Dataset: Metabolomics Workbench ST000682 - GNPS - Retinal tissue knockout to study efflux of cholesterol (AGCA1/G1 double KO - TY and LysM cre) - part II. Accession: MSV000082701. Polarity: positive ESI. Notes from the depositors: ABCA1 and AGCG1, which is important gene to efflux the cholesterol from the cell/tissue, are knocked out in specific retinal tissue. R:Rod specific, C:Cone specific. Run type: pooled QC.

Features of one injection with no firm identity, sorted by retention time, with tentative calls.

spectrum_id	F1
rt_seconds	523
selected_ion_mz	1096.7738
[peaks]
184.0736(0.7%)
913.7062(6.2%)
1000.7758(11.5%)
1037.6993(10.6%) C63H99NaO8P+ (C3H9N lost)
1093.2596(1.1%)
1096.7710(100.0%) precursor
$$$$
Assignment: Best ion formula, uncertain: C66H108NNaO8P+. Confidence 0.72.

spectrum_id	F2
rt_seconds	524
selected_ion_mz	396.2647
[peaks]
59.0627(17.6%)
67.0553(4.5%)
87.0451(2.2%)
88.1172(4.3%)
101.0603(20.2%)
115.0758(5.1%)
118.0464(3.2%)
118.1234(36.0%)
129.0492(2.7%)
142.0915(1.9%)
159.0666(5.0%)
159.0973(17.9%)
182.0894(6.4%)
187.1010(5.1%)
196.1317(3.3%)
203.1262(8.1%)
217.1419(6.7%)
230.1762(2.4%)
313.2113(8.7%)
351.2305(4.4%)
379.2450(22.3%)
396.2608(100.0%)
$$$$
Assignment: Small ions: 118.1234 C6H16NO+, 101.0603 C5H9O2+, 87.0451 C4H7O2+, 67.0553 C5H7+. Formula: undetermined. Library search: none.

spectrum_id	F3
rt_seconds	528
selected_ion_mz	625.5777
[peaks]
341.0945(11.8%)
341.3052(47.8%) C21H41O3+
391.2867(4.2%)
453.2980(5.5%)
453.3218(5.6%)
470.3361(18.7%)
479.2548(7.6%)
479.3033(7.5%)
479.3903(98.5%)
607.5651(100.0%) C39H75O4+ (H2O lost)
$$$$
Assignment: Best ion formula, uncertain: C39H77O5+.

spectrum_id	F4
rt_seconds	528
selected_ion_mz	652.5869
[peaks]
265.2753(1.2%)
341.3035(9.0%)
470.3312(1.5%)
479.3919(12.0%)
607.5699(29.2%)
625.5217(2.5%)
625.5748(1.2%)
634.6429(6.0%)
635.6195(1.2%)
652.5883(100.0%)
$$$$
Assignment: Likely inorganic or metal-containing ion. This scan alone may not settle the call. Confidence 0.62.

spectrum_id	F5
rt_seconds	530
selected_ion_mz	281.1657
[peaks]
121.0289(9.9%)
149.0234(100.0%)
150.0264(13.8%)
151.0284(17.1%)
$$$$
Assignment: C16H23O4+; most likely C16H22O4 as [M+H]+. No structure assigned. Likely class: Benzene and substituted derivatives. What was isolated is the M+2 isotope of that ion. Confidence 0.87.

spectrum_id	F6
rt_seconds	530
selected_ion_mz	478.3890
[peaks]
88.1129(100.0%) C5H14N+
149.0229(9.8%) C8H5O3+
301.1451(4.9%)
391.2854(9.2%) C24H39O4+ (C5H13N lost)
413.2675(69.1%)
478.3875(23.4%) precursor
$$$$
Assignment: Best ion formula, uncertain: C29H52NO4+. Likely class: Steroids and steroid derivatives. This scan alone may not settle the call. Confidence 0.79.

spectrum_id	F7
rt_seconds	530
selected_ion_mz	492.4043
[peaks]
102.1282(49.8%) C6H16N+
149.0220(6.7%)
279.1626(4.3%)
301.1454(4.5%)
391.2844(15.1%) C24H39O4+
413.2658(100.0%)
478.3914(59.8%) C29H52NO4+ (CH2 lost)
492.4104(10.3%) precursor
$$$$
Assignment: The ion is C30H54NO4+. This scan alone may not settle the call. Confidence 0.94.

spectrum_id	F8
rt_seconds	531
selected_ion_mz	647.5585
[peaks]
341.3057(14.7%) C21H41O3+
413.2654(4.7%)
478.3878(3.7%)
607.5678(83.9%)
612.5948(6.6%)
642.6057(7.5%)
647.5602(100.0%) precursor
$$$$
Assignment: Best ion formula, uncertain: C39H76NaO5+.

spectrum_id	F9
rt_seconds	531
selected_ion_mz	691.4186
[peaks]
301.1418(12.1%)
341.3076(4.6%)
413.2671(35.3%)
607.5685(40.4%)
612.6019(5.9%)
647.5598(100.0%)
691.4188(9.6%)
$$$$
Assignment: C40H60NaO8+; most likely C40H60O8 as [M+Na]+. No structure assigned. Much of the strong signal is not assigned to this ion.

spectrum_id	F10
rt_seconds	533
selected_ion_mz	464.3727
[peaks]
74.0982(43.2%)
261.1205(6.8%)
352.2466(35.7%) C20H34NO4+
352.3591(100.0%) C23H46NO+
464.3742(21.2%) precursor
$$$$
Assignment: Best ion formula, uncertain: C28H50NO4+. This scan alone may not settle the call. Confidence 0.75.

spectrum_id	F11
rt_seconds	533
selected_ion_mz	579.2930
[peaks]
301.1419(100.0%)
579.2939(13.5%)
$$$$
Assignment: Best ion formula, uncertain: C32H44NaO8+. Confidence 0.83.

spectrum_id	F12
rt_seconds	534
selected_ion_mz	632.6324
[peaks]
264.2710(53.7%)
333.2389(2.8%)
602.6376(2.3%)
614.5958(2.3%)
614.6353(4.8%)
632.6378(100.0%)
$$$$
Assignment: Best ion formula, uncertain: C42H82NO2+. This scan alone may not settle the call.

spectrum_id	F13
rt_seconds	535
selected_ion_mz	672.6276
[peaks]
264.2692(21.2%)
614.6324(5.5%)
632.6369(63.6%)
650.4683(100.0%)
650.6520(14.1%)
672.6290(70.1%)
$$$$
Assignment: Best ion formula, uncertain: C42H83NNaO3+. This scan alone may not settle the call.

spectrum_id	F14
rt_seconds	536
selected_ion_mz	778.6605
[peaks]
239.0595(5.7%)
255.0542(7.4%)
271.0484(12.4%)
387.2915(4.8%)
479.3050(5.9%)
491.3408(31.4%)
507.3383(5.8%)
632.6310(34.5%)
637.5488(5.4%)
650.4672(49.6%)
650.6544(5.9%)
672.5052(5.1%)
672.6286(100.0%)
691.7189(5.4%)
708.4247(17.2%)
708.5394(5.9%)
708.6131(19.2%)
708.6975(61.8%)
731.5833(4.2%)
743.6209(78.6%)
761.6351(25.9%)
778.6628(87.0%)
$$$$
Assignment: Mass differences fit NH3 to 761.6351, H2O + NH3 to 743.6209. Formula: undetermined. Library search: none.

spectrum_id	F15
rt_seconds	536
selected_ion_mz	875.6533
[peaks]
59.0626(1.5%)
271.0485(3.4%)
289.0601(1.4%)
491.3423(8.7%)
507.3315(2.3%)
579.5389(1.2%) C37H71O4+
632.6285(4.1%) C46H80+•
637.5502(3.3%)
650.4665(7.0%)
672.6299(13.9%)
708.4102(2.8%)
708.6437(1.3%)
708.6951(7.7%)
731.5897(1.4%)
743.6260(27.7%)
760.6705(1.7%)
761.6375(7.4%)
778.4233(2.9%)
778.5776(14.7%)
778.6536(29.9%)
778.7628(3.7%)
788.4653(1.3%)
788.5981(2.0%)
788.6362(2.7%)
875.6556(100.0%) precursor
$$$$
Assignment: Best ion formula, uncertain: C50H93NaO8P+. Another ion of the same compound would help confirm this. Confidence 0.72.

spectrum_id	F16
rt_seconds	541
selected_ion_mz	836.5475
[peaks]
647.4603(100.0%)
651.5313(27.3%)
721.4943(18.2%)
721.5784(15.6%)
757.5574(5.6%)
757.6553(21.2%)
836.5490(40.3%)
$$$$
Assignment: Best ion formula, uncertain: C46H79NO10P+. This scan alone may not settle the call.

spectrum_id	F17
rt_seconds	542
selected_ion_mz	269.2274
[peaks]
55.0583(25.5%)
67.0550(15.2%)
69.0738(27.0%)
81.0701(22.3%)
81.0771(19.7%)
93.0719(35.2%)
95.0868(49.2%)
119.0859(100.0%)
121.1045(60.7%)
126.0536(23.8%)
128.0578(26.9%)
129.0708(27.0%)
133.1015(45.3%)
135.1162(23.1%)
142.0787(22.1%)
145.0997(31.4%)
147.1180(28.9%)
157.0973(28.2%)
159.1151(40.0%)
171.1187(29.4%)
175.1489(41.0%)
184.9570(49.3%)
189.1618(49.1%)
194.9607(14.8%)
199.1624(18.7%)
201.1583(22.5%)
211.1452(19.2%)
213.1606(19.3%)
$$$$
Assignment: Small ions: 147.1180 C11H15+, 133.1015 C10H13+, 129.0708 C10H9+, 119.0859 C9H11+, 95.0868 C7H11+, 81.0701 C6H9+, 67.0550 C5H7+. Formula: undetermined. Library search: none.

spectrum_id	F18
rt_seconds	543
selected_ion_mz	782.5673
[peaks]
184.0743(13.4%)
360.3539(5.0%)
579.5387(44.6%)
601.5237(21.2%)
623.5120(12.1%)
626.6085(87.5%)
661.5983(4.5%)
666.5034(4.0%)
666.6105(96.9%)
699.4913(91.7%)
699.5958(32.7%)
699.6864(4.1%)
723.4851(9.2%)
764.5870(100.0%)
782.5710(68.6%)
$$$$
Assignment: Best ion formula, uncertain: C44H81NO8P+. This scan alone may not settle the call.

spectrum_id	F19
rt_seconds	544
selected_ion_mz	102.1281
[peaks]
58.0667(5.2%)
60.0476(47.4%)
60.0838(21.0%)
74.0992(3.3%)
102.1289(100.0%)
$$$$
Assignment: Best ion formula, uncertain: C6H16N+.
